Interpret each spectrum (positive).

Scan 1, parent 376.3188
- SHORT (below 10%): 57.0704 [C4H9+] / 71.0857 [C5H11+] / 310.3595
- MEDIUM (10-50%): 89.0602 / 335.1667
- TALL (above 50% of base peak): 376.3198 [precursor]
Call: Tentative composition C22H43NNaO2+. This ion alone may not settle the call. Estimated probability 0.69. Observed at 477 s.

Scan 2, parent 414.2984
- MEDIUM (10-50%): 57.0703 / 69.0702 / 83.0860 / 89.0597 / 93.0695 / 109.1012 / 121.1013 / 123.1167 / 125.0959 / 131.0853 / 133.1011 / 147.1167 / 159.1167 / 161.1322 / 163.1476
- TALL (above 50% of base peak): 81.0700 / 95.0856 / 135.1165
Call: Small ions: 161.1322 C12H17+, 159.1167 C12H15+, 147.1167 C11H15+, 135.1165 C10H15+, 133.1011 C10H13+, 131.0853 C10H11+, 125.0959 C8H13O+, 123.1167 C9H15+, 121.1013 C9H13+, 109.1012 C8H13+, 95.0856 C7H11+, 93.0695 C7H9+, 89.0597 C4H9O2+, 83.0860 C6H11+, 81.0700 C6H9+, 69.0702 C5H9+, 57.0703 C4H9+. Candidate ion formulas, none certain: C26H40NO3+, score 0.45. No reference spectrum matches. Observed at 479 s.

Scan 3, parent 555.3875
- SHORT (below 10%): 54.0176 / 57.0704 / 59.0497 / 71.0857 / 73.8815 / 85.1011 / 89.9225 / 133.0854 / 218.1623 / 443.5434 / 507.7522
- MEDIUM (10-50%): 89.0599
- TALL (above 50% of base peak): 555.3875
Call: Small ions: 89.0599 C4H9O2+, 85.1011 C6H13+, 71.0857 C5H11+, 59.0497 C3H7O+, 57.0704 C4H9+. No confident formula. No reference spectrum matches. Observed at 479 s.

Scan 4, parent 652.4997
- SHORT (below 10%): 85.1013 [C6H13+] / 97.1015 / 133.0861 / 197.1182 / 344.7672 / 435.2615
- MEDIUM (10-50%): 57.0704 [C4H9+] / 71.0858 [C5H11+] / 89.0598 / 259.1550 [C13H23O5+] / 303.1813 [C15H27O6+]
- TALL (above 50% of base peak): 215.1283 [C11H19O4+]
Call: Tentative composition C34H70NO10+. Estimated probability 0.68. Observed at 479 s.

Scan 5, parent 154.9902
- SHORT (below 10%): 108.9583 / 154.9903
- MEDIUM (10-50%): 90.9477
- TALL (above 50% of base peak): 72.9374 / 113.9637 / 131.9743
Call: Reads as inorganic or metal-containing ion. Estimated probability 0.80. Observed at 480 s.

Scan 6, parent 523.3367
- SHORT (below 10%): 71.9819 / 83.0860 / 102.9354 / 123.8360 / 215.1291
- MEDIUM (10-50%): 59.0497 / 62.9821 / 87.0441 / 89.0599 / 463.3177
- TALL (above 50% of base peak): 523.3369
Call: Neutral losses: C2H4O2 to 463.3177. Small ions: 89.0599 C4H9O2+, 87.0441 C4H7O2+, 83.0860 C6H11+, 59.0497 C3H7O+. No confident formula. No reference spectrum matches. Observed at 480 s.

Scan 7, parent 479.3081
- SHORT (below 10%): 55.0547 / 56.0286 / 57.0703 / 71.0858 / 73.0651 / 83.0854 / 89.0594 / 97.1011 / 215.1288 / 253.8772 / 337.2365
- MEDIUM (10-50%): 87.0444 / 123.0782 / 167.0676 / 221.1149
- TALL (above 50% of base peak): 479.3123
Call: Small ions: 97.1011 C7H13+, 89.0594 C4H9O2+, 87.0444 C4H7O2+, 83.0854 C6H11+, 73.0651 C4H9O+, 71.0858 C5H11+, 57.0703 C4H9+, 55.0547 C4H7+. Candidate ion formulas, none certain: C24H44N2NaO6+, score 0.18. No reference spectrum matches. Observed at 481 s.

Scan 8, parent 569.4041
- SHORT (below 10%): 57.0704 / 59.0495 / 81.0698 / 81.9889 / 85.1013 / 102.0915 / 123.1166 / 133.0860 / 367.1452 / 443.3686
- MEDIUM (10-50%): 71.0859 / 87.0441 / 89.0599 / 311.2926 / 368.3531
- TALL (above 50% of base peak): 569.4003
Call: Small ions: 133.0860 C6H13O3+, 123.1166 C9H15+, 102.0915 C5H12NO+, 89.0599 C4H9O2+, 87.0441 C4H7O2+, 85.1013 C6H13+, 81.0698 C6H9+, 71.0859 C5H11+, 59.0495 C3H7O+, 57.0704 C4H9+. No confident formula. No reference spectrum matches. Observed at 482 s.

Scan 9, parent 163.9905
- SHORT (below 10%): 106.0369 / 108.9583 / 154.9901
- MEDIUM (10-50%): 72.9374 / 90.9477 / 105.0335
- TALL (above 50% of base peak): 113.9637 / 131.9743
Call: Reads as inorganic or metal-containing ion. Estimated probability 0.80. Observed at 483 s.

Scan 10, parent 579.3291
- SHORT (below 10%): 55.0183 [C3H3O+] / 145.0049 [C5H6O3P+] / 191.0110 [C6H8O5P+] / 207.0058 [C6H8O6P+] / 216.9898 [C7H6O6P+] / 263.9975 / 375.1216 / 393.1316 [C16H26O9P+ (C12H26O lost)] / 449.1925 [C20H34O9P+ (C8H18O lost)]
- MEDIUM (10-50%): 152.9947 [C3H6O5P+] / 162.9792 [C4H4O5P+] / 219.0054 [C7H8O6P+] / 237.0519 [C8H14O6P+] / 244.9845 [C8H6O7P+] / 319.0581
- TALL (above 50% of base peak): 180.9897 [C4H6O6P+] / 235.0003 [C7H8O7P+] / 262.9950 [C8H8O8P+]
Call: C28H52O10P+; most likely C28H51O10P as [M+H]+. No structure assigned. Estimated probability 0.86. Observed at 483 s.
Chance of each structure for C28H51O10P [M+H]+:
  18% CCCCOC(=O)CC(C(=O)OCCCC)P(=O)(OCCCC)C(CC(=O)OCCCC)C(=O)OCCCC (in silico)
  82% something else

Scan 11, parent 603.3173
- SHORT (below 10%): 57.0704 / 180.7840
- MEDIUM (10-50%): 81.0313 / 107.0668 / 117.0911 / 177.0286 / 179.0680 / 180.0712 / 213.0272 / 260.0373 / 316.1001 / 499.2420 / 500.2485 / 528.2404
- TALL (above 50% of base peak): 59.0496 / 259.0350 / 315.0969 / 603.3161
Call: Tentative composition C28H51NaO10P+. What was isolated is the M+2 isotope of that ion. Estimated probability 0.73. Observed at 484 s.

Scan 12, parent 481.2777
- SHORT (below 10%): 51.0267 / 57.0701 [C4H9+] / 71.0856 [C5H11+] / 89.0594 [C4H9O2+] / 97.1007 [C7H13+] / 207.0984 [C10H16NaO3+] / 208.1021 / 425.2161 [C20H34NaO8+ (C4H8 lost)]
- MEDIUM (10-50%): 87.0440 [C4H7O2+]
- TALL (above 50% of base peak): 481.2754 [precursor]
Call: C24H42NaO8+; most likely C24H42O8 as [M+Na]+. No structure assigned. This ion alone may not settle the call. Estimated probability 0.74. Observed at 484 s.

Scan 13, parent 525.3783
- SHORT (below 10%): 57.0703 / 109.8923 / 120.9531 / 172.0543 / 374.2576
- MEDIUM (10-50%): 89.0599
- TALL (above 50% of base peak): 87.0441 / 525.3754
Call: Candidate ion formulas, none certain: C30H53O7+, score 0.53. If right, neutral C30H52O7, [M+H]+. Assuming C30H53O7+: peaks explained: 87.0441 C4H7O2+, 57.0703 C4H9+. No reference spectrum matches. Observed at 484 s.

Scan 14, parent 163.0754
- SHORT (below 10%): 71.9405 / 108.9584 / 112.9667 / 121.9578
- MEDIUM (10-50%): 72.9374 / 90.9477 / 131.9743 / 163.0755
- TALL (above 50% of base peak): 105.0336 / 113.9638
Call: The ion is C10H11O2+. Some main peaks are unassigned, so the spectrum may be mixed. Observed at 486 s.

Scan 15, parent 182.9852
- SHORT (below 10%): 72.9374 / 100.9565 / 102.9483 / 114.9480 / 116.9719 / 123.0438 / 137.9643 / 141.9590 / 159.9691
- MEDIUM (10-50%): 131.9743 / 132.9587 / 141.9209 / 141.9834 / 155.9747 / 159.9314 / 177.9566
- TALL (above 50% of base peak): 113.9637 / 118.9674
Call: Reads as inorganic or metal-containing ion. Estimated probability 0.80. Observed at 487 s.

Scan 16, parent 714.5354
- SHORT (below 10%): 59.0496 [C3H7O+] / 71.0854 / 146.9663 / 447.3478 / 604.1983
- MEDIUM (10-50%): 89.0598 [C4H9O2+] / 133.0856 [C6H13O3+]
- TALL (above 50% of base peak): 283.2632 [C18H35O2+]
Call: Likely CCCCCCCCCCCCCCCC(=O)OCCOCCOCCOCCOCCOCCOCCOCCOCCOCCO or a close isomer (C36H72O12, [M+NH4]+). Estimated probability 0.71. Observed at 488 s.
Chance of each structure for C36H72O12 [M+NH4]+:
  71% CCCCCCCCCCCCCCCC(=O)OCCOCCOCCOCCOCCOCCOCCOCCOCCOCCO
  29% something else

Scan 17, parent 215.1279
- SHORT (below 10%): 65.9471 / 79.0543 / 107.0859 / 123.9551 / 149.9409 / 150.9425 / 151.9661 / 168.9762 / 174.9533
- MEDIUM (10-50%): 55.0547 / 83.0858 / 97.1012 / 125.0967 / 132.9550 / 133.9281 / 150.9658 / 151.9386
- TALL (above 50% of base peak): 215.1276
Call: Tentative composition C11H19O4+. Observed at 489 s.

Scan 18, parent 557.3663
- SHORT (below 10%): 64.9447 / 71.9829 / 84.9777 / 87.0442 [C4H7O2+] / 210.1439 / 412.1600 / 441.7323
- MEDIUM (10-50%): 319.1360 [C12H24NaO8+]
- TALL (above 50% of base peak): 557.3643 [precursor]
Call: Tentatively CCCCCCCCCCCCCCCC(=O)OCCOCCOCCOCCOCCOCC(=O)O or a related isomer (C28H54O9, [M+Na]+). A better scan would help confirm this. Estimated probability 0.68. Observed at 490 s.
Chance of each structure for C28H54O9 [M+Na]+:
  68% CCCCCCCCCCCCCCCC(=O)OCCOCCOCCOCCOCCOCC(=O)O
  32% something else

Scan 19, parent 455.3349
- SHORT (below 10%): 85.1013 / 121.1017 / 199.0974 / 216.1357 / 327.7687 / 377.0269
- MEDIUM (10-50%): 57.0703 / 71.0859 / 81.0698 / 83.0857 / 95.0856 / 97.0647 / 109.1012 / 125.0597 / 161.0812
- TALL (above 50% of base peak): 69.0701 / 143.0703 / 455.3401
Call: Small ions: 161.0812 C7H13O4+, 143.0703 C7H11O3+, 125.0597 C7H9O2+, 121.1017 C9H13+, 109.1012 C8H13+, 97.0647 C6H9O+, 95.0856 C7H11+, 85.1013 C6H13+, 83.0857 C6H11+, 81.0698 C6H9+, 71.0859 C5H11+, 69.0701 C5H9+, 57.0703 C4H9+. Candidate ion formulas, none certain: C26H47O6+, score 0.25. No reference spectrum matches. Observed at 491 s.

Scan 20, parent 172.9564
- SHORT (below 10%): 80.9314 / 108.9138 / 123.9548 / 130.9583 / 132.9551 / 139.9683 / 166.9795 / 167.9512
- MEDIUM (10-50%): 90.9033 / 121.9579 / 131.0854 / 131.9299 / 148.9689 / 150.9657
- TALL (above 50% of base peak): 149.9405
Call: Reads as inorganic or metal-containing ion. Estimated probability 0.80. Observed at 491 s.

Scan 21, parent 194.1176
- SHORT (below 10%): 109.9587 / 111.9685 / 112.9668 / 136.0479
- MEDIUM (10-50%): 58.0656 [C3H8N+ (C8H8O2 lost)]
- TALL (above 50% of base peak): 135.0441 [C8H7O2+ (C3H9N lost)] / 194.1176 [precursor]
Call: [M]+ of C11H16NO2; best candidate, uncertain: (4-carboxyphenyl)methyl-trimethylazanium, C[N+](C)(C)Cc1ccc(C(=O)O)cc1. Estimated probability 0.57. Observed at 491 s.
Chance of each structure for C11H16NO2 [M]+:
  57% (4-carboxyphenyl)methyl-trimethylazanium, C[N+](C)(C)Cc1ccc(C(=O)O)cc1
  6% (3-carboxyphenyl)methyl-trimethylazanium, C[N+](C)(C)Cc1cccc(C(=O)O)c1
  37% something else

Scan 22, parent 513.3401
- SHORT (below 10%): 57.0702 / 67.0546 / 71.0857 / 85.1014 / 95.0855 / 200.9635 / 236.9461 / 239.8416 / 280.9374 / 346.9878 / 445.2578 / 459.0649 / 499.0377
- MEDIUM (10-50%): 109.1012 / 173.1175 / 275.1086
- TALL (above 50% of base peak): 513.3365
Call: Small ions: 173.1175 C9H17O3+, 109.1012 C8H13+, 95.0855 C7H11+, 85.1014 C6H13+, 71.0857 C5H11+, 67.0546 C5H7+, 57.0702 C4H9+. No confident formula. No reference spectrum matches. Observed at 492 s.

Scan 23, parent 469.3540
- SHORT (below 10%): 67.0546 [C5H7+] / 85.1012 [C6H13+] / 93.0914 / 94.8870 / 136.9211 / 337.7235
- MEDIUM (10-50%): 55.0547 [C4H7+] / 57.0703 [C4H9+] / 69.0701 [C5H9+] / 71.0860 [C5H11+] / 81.0700 [C6H9+] / 95.0856 [C7H11+] / 109.1012 [C8H13+] / 111.0806 [C7H11O+] / 157.0861 [C8H13O3+] / 175.0969 [C8H15O4+] / 213.1110
- TALL (above 50% of base peak): 83.0857 [C6H11+]
Call: Tentative composition C27H49O6+. Estimated probability 0.88. Observed at 494 s.

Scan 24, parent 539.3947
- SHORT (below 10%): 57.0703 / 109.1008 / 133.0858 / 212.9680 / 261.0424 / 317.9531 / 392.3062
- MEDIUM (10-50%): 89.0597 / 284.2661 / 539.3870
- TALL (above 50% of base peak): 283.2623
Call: Small ions: 133.0858 C6H13O3+, 109.1008 C8H13+, 89.0597 C4H9O2+, 57.0703 C4H9+. No confident formula. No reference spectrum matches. Observed at 494 s.

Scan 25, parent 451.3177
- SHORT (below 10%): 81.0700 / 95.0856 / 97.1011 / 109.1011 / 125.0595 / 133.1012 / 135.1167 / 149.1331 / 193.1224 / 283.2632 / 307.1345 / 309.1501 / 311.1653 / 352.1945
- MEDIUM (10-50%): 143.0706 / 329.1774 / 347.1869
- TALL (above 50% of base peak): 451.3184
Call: Small ions: 149.1331 C11H17+, 143.0706 C7H11O3+, 135.1167 C10H15+, 133.1012 C10H13+, 125.0595 C7H9O2+, 109.1011 C8H13+, 97.1011 C7H13+, 95.0856 C7H11+, 81.0700 C6H9+. No confident formula. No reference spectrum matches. Observed at 496 s.

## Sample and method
MS platform: Q Exactive
Method: C18 RP-UHPLC Q Exactive positive
Run type: blank
Study: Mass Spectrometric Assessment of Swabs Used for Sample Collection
